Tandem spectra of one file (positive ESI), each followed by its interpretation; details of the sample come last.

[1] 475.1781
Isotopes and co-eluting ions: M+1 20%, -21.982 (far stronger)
249.0848 ... 10000 (C10H14N2NaO4+), 475.1796 ... 2910 (C20H28N4NaO8+ precursor)
Annotation: Tentative composition C20H28N4NaO8+. Another ion of the same compound would help confirm this. Retention 406 s.

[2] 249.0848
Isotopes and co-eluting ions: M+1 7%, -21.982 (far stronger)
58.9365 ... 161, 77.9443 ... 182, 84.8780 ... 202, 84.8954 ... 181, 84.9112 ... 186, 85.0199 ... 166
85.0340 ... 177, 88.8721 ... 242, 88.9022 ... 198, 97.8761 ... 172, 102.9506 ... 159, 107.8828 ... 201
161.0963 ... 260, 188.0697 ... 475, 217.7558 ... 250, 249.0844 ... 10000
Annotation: Ion formula C10H14N2NaO4+; adduct and structure open. Another ion of the same compound would help confirm this. Retention 417 s.

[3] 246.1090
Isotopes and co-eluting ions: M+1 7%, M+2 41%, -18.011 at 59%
55.0553 ... 104, 56.0502 ... 226, 57.0345 ... 226, 72.0815 ... 1005 (C4H10N+), 83.0611 ... 430 (C4H7N2+), 84.0451 ... 947 (C4H6NO+)
85.0289 ... 219, 86.0718 ... 240, 86.0972 ... 103, 114.0665 ... 10000 (C4H8N3O+), 118.0866 ... 497 (C5H12NO2+), 129.1028 ... 117
133.0505 ... 196, 147.0767 ... 522 (C5H11N2O3+), 183.1132 ... 922, 228.1346 ... 2228, 229.1184 ... 1364, 246.1085 ... 2196 (C9H16N3O5+ precursor)
Annotation: Ion C9H16N3O5+, likely [M+H]+ of C9H15N3O5; structure open. Retention 441 s.

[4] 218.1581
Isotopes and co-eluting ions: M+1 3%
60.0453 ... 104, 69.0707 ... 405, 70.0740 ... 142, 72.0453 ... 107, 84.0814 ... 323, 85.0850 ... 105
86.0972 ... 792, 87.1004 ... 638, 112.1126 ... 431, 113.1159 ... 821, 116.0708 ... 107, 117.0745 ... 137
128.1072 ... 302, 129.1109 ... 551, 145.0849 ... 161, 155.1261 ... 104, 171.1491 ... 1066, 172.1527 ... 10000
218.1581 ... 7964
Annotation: Ion formula C10H21N2O3+; adduct and structure open. The selected precursor is its M+1 isotope peak. Retention 448 s.

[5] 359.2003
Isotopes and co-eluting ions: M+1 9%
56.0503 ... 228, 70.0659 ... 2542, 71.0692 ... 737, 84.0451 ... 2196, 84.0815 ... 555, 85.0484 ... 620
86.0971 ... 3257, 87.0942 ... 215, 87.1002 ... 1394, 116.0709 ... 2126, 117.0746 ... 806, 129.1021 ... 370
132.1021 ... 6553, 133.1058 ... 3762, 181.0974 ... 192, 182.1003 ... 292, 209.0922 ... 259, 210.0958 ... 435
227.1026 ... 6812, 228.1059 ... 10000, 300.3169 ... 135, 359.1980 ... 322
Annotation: Ion C16H28N3O6+, likely [M+H]+ of C16H27N3O6; structure open. The selected precursor is its M+1 isotope peak. Retention 461 s.

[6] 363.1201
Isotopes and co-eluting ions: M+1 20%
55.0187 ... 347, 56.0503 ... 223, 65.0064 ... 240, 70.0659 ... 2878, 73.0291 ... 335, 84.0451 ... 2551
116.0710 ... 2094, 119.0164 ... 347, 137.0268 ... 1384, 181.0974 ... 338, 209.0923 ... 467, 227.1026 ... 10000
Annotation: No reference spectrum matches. Tentative formulas, best first: C17H19N2O7+ 0.19. Low-mass fragments fit 116.0710 C5H10NO2+, 84.0451 C4H6NO+, 70.0659 C4H8N+. Often a marker: 84.0451 (glutamate or glutamine fragment), 70.0659 (proline immonium); isomers are possible. Retention 464 s.

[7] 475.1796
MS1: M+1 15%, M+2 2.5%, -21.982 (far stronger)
249.0848 ... 10000 (C10H14N2NaO4+), 300.3157 ... 109, 475.1798 ... 2883 (C20H28N4NaO8+ precursor)
Annotation: [2M+Na]+ of C10H14N2O4; a weak lead is PyroGlu-Pro, O=C1CCC(C(=O)N2CCCC2C(=O)O)N1 or something close to it. Another ion of the same compound would help confirm this. Retention 466 s.

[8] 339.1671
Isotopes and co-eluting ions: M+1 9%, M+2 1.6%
93.0453 ... 274, 95.0607 ... 153, 107.0608 ... 861 (C6H7N2+), 134.0715 ... 7671 (C7H8N3+), 136.0870 ... 105, 180.0769 ... 10000 (C8H10N3O2+)
266.1508 ... 197, 293.1605 ... 162, 295.1760 ... 161, 339.1664 ... 8418 (C15H23N4O5+ precursor)
Annotation: Tentative composition C15H23N4O5+. Retention 467 s.

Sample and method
Species: Homo sapiens
Acquired on: Thermo Q Exactive HF hybrid Orbitrap
Run details: clinical group: not peanut allergic (tolerant); time: infancy; material: feces; chromatography: HILIC; SeQuant ZIC-pHILIC (150 x 2.1 mm,5um); allergic infant: Tolerant infant
Study: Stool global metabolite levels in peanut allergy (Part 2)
